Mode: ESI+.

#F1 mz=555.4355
555.4328 35 precursor
375.0997 10
273.1517 13
255.2318 8 C16H31O2+
253.2104 7
245.2235 7
245.1400 8
244.1347 17
243.1327 100 C11H19N2O4+
226.9514 7
194.1236 6
168.1501 8
167.1050 12
155.1007 6
149.1395 6
149.0988 7
148.0309 9
147.1119 13 C6H15N2O2+
133.0969 8 C5H13N2O2+
123.1226 13
107.0846 6 C8H11+
95.0886 9
Tentative composition C31H59N2O6+. tR 11.6 min.
Possible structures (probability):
CCCCCCCCCCCCCCCC(=O)NC(CCC(=O)NC(CCCC)C(=O)O)C(=O)OC(C)(C)C as [M+H]+, p=14%
CCCCCCCCCCCCCCCC(=O)NC(CCC(=O)NCCCCCC(=O)O)C(=O)OC(C)(C)C as [M+H]+, p=8%
Malyngamide E, CCCCCCCC(C)CC(CC=CCCC(=O)NC(COC)C(O)C1=CC(C)C(O)C(C)(C)C1=O)OC as [M+NH4]+, p=6%
none of these, p=72%

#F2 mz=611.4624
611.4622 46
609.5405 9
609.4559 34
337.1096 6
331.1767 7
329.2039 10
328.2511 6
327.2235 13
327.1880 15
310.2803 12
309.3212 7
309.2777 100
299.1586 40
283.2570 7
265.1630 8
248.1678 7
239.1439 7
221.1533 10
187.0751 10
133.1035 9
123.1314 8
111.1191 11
Tentative composition C37H64NaO5+. This ion alone may not settle the call. tR 11.6 min.

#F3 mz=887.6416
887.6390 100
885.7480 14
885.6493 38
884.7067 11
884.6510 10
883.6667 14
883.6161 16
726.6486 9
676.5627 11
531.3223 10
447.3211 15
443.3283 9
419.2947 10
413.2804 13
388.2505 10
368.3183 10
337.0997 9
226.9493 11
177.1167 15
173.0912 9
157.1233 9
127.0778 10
Fragments with one fitting formula: 173.0912 C7H13N2O3+. tR 11.6 min.

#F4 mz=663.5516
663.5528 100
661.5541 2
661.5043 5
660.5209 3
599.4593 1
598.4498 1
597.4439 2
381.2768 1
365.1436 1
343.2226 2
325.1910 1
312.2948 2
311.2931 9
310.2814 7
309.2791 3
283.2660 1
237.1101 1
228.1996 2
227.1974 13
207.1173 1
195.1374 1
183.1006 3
Tentative composition C41H75O6+. This scan alone may not settle the call. tR 11.6 min.

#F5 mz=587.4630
587.4671 18 precursor
585.7117 2
585.4524 6
411.3613 2
304.1914 3
303.1887 27
301.1769 10
284.2659 23
283.2620 100 C18H35O2+
276.1586 5
275.1583 47
262.1478 4
261.1437 8
189.1260 2
173.1306 3
147.1242 2
142.0967 2
139.0818 2
125.0968 2
102.0933 3
97.0997 2
The ion is C37H63O5+. This scan alone may not settle the call. tR 11.7 min.

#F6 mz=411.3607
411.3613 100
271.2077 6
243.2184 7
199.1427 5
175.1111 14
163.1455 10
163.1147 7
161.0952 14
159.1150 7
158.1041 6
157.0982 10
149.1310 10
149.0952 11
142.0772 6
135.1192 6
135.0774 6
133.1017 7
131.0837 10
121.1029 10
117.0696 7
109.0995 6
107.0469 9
The ion is C29H47O+. tR 11.8 min.

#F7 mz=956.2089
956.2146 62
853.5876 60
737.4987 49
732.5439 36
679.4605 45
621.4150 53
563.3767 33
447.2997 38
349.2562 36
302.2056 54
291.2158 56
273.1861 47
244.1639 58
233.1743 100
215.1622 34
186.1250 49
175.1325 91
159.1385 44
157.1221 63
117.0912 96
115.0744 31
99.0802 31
Fragments with one fitting formula: 157.1221 C9H17O2+, 117.0912 C6H13O2+, 99.0802 C6H11O+. tR 11.8 min.

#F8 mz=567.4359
567.4420 44 precursor
565.4479 12
564.3775 7
432.3172 7
310.3080 9
285.1844 8 C19H25O2+
284.1665 19
283.1678 100 C19H23O2+
257.1507 18
228.1428 7
226.9498 10
223.1286 8
211.1323 7 C12H19O3+
205.0480 9 C11H9O4+
194.9919 11
179.1439 9
161.0972 7
159.1194 7
158.9617 17
152.1136 7
140.1187 10
89.0537 8
Tentative composition C37H59O4+. This scan alone may not settle the call. tR 11.8 min.

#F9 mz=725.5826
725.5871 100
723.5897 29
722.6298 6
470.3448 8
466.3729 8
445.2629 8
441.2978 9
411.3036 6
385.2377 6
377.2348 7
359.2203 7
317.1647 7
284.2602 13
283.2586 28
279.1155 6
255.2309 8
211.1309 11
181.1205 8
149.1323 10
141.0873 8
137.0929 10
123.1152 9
Fragments with one fitting formula: 149.1323 C11H17+. tR 11.8 min.

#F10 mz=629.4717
629.4670 15
627.5009 7
626.5040 4
347.2195 6 C21H31O4+
345.2098 2
337.0999 3
329.2016 2
325.2787 3
319.1842 12
318.1787 4
317.1709 43
317.1037 2
309.2779 3
284.2635 12
283.2617 100 C18H35O2+
175.1291 2
111.0811 3
87.0435 3
Tentative composition C39H65O6+. This scan alone may not settle the call. tR 11.8 min.

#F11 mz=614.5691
612.4741 4
611.4590 3
529.4187 3
443.3316 4
356.2388 3
331.1864 6
329.2103 12
327.1895 6
311.2843 12
310.2804 32
309.2777 100 C20H37O2+
305.1781 6
303.1796 3
291.1514 3
275.1271 3
217.1933 4
213.1622 4
191.1388 4
185.1292 3
152.0943 4
144.0897 4
105.0717 6
Tentative composition C37H76NO5+. tR 11.8 min.

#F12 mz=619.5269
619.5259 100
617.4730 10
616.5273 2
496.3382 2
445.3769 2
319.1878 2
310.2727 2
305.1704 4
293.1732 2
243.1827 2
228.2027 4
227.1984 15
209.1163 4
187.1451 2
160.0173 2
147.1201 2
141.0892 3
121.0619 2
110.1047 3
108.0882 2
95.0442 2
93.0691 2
Tentative composition C39H71O5+. This scan alone may not settle the call. tR 11.8 min.

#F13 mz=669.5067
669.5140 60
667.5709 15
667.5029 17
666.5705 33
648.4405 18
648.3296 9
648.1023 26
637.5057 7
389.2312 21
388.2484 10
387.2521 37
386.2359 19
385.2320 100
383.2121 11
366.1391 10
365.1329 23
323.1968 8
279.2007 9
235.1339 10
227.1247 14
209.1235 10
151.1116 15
Fragments with one fitting formula: 151.1116 C10H15O+. tR 11.8 min.

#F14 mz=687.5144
687.5103 48 precursor
685.5088 49
684.5411 6
683.5599 5
650.4592 5
599.4927 4
561.8632 5
431.3060 9
404.2505 22 C22H37NaO5+•
403.2432 85 C22H36NaO5+
402.2399 16
401.2276 100 C22H34NaO5+
391.2487 5 C23H35O5+
377.2281 12 C20H34NaO5+
315.0982 5
283.2666 5
281.1391 5
264.1562 6
251.1517 6
217.1119 9
207.1407 4
207.0968 7
Tentative composition C40H72NaO7+. This ion alone may not settle the call. tR 11.8 min.

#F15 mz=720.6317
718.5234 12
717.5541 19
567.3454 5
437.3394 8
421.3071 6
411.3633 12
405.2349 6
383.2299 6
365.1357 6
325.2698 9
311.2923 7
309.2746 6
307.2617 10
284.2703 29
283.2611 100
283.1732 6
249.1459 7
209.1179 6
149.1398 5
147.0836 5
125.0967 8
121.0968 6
Fragments with one fitting formula: 149.1398 C5H17N4O+, 121.0968 C4H13N2O2+. tR 11.8 min.

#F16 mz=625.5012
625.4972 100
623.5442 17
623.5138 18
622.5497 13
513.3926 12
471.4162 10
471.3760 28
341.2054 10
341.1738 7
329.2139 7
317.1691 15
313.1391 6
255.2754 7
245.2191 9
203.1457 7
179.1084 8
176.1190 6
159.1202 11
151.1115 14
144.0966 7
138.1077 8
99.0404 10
Fragments with one fitting formula: 151.1115 C10H15O+. tR 11.9 min.

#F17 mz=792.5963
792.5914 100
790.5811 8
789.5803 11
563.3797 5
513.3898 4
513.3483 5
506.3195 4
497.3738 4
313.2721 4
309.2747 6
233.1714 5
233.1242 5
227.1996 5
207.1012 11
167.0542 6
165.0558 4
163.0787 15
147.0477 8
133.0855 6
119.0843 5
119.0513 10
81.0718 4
Tentative composition C44H83NNaO9+. This ion alone may not settle the call. tR 11.9 min.

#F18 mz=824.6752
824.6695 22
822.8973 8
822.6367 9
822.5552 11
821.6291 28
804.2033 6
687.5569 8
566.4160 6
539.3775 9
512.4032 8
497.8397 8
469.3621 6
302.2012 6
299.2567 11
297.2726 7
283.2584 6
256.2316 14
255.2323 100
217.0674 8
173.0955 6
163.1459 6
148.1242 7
No confident match or formula. tR 11.9 min.

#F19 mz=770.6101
768.5992 9
767.5961 18
752.5998 7 C44H82NO8+ (H2O lost)
745.5193 6
704.6110 8
590.5509 10 C38H72NO3+
574.5444 9
573.5364 17 C42H69+
572.5350 25
487.2954 7
486.2875 11
485.2777 16
280.2624 7 C18H34NO+
263.2553 19
262.2519 100 C18H32N+
250.2498 20
245.2259 7 C18H29+
207.1067 9
163.0785 11
119.0493 6 C8H7O+
109.0982 7
89.0613 22
C44H84NO9+; most likely C44H83NO9 as [M+H]+. No structure assigned. tR 11.9 min.

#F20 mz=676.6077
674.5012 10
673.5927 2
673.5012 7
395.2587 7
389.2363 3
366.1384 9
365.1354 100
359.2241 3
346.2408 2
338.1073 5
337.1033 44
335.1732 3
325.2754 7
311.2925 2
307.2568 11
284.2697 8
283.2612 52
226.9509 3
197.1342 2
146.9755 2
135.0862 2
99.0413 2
Tentative composition C39H82NO7+. tR 12.0 min.

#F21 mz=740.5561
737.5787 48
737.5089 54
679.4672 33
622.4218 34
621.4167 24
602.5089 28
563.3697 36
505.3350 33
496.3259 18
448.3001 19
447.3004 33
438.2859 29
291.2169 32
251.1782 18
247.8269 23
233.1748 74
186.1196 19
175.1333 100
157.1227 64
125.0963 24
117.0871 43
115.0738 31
Fragments with one fitting formula: 157.1227 C9H17O2+, 125.0963 C8H13O+. tR 12.0 min.

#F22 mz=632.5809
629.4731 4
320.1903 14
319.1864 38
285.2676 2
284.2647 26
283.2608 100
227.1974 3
Tentative composition C37H78NO6+. This scan alone may not settle the call. tR 12.0 min.

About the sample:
Sample origin: Homo sapiens
Mass spectrometer: maXis
Study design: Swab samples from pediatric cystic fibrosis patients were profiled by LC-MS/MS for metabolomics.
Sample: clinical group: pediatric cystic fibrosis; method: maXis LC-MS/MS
Title: Pediatric CF samples
Keywords: Cystic fibrosis, pediatric
MassIVE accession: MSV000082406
